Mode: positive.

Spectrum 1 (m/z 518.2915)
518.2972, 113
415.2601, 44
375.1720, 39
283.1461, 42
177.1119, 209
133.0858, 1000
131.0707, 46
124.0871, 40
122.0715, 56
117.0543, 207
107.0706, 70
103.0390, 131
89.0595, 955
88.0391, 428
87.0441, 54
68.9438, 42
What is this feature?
By mass alone: 133.0858 C6H13O3+, 122.0715 C6H8N3+, 117.0543 C5H9O3+, 107.0706 C4H11O3+, 103.0390 C4H7O3+, 89.0595 C4H9O2+, 88.0391 C3H6NO2+, 87.0441 C4H7O2+. tR 6.4 min.

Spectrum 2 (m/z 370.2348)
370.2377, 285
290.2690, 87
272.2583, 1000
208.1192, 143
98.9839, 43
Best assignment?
Neutral losses: H3PO4 to 272.2583. Candidate ion formulas, none certain: C16H37NO6P+, score 0.19. tR 6.7 min.

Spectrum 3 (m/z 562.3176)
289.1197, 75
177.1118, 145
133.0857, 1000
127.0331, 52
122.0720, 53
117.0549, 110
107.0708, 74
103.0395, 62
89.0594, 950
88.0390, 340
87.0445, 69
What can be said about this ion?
By mass alone: 133.0857 C6H13O3+, 117.0549 C5H9O3+, 107.0708 C4H11O3+, 103.0395 C4H7O3+, 89.0594 C4H9O2+, 88.0390 C3H6NO2+, 87.0445 C4H7O2+. tR 6.8 min.

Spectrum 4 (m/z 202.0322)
202.0322, 1000 [precursor]
178.0734, 10
174.0372, 300 [C10H8NS+ (CO lost)]
Annotation?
C11H8NOS+; most likely C11H7NOS as [M+H]+. No structure assigned. tR 10.6 min.
Chance of each structure for C11H7NOS [M+H]+: 0.15 2-(furan-2-yl)-1,3-benzothiazole, c1coc(-c2nc3ccccc3s2)c1 | 0.85 other

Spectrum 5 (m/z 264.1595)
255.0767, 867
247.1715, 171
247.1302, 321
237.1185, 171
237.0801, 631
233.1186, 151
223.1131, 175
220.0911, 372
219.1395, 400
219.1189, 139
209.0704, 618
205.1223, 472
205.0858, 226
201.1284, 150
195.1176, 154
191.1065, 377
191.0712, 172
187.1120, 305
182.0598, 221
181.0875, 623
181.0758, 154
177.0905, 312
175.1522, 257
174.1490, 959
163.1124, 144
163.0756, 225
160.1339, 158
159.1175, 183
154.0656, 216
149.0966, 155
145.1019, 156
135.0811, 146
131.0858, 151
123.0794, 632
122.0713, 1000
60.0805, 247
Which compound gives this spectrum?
Ion formula probably C15H22NO3+. tR 11.2 min.

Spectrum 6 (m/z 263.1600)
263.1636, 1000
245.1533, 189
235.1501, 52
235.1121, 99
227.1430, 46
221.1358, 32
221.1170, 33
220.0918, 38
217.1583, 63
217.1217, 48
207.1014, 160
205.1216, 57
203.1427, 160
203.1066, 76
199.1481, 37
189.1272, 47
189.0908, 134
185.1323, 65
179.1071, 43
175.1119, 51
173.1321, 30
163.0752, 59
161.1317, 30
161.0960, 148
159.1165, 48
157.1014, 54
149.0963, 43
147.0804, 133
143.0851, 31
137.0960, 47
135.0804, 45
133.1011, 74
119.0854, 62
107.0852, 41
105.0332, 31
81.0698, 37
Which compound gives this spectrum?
By mass alone: 137.0960 C9H13O+, 107.0852 C8H11+, 81.0698 C6H9+. tR 12.9 min.

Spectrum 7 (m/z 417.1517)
417.1502, 1000 [precursor]
357.1714, 80
303.0838, 863 [C14H16NaO6+]
267.1747, 56
223.1694, 88 [C14H23O2+]
189.0155, 77 [C8H6NaO4+]
185.1320, 70 [C14H17+]
185.0963, 61 [C13H13O+]
159.1162, 69 [C12H15+]
155.0684, 260 [C6H12NaO3+]
149.0967, 83 [C10H13O+]
147.0808, 99 [C10H11O+]
135.0807, 62 [C9H11O+]
133.1014, 83 [C10H13+]
133.0646, 54 [C9H9O+]
123.0804, 63 [C8H11O+]
121.0650, 64 [C8H9O+]
113.0597, 102 [C6H9O2+]
107.0854, 70 [C8H11+]
105.0701, 77 [C8H9+]
95.0858, 83 [C7H11+]
95.0492, 74 [C6H7O+]
93.0699, 85 [C7H9+]
Identity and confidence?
C20H26NaO8+; most likely C20H26O8 as [M+Na]+. No structure assigned. tR 13.7 min.

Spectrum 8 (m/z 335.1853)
335.1865, 277 [precursor]
303.1595, 204 [C18H23O4+ (CH4O lost)]
275.1638, 133 [C17H23O3+ (C2H4O2 lost)]
271.2062, 84
243.1383, 67 [C16H19O2+ (C3H8O3 lost)]
233.1530, 87 [C15H21O2+]
233.1170, 1000 [C14H17O3+]
229.1579, 61 [C16H21O+]
219.1393, 60
219.1022, 236 [C13H15O3+]
215.1427, 67 [C15H19O+]
215.0693, 66
205.1221, 191 [C13H17O2+]
201.1273, 56 [C14H17O+]
201.0900, 71 [C13H13O2+]
173.1324, 51 [C13H17+]
173.0955, 67 [C12H13O+]
171.0800, 118 [C12H11O+]
161.0956, 69 [C11H13O+]
159.0437, 56 [C10H7O2+]
151.0749, 51 [C9H11O2+]
149.0959, 83 [C10H13O+]
149.0593, 82 [C9H9O2+]
145.1014, 54 [C11H13+]
143.0856, 52 [C11H11+]
133.1011, 66 [C10H13+]
133.0651, 52 [C9H9O+]
131.0854, 58 [C10H11+]
129.0547, 100 [C6H9O3+]
127.0749, 53 [C7H11O2+]
123.0799, 68 [C8H11O+]
121.0645, 51 [C8H9O+]
109.1011, 56 [C8H13+]
107.0851, 58 [C8H11+]
105.0333, 56 [C7H5O+]
97.0282, 417 [C5H5O2+]
Identity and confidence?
C19H27O5+; most likely C19H26O5 as [M+H]+. No structure assigned. tR 13.7 min.

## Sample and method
Source given for the study: environmental samples
MS platform: Q Exactive
Preparation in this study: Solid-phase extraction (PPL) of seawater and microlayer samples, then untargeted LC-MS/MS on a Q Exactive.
Material: total organic matter
Setting: seaspray mesocosm
Extract: solid-phase extraction (PPL)
Dataset: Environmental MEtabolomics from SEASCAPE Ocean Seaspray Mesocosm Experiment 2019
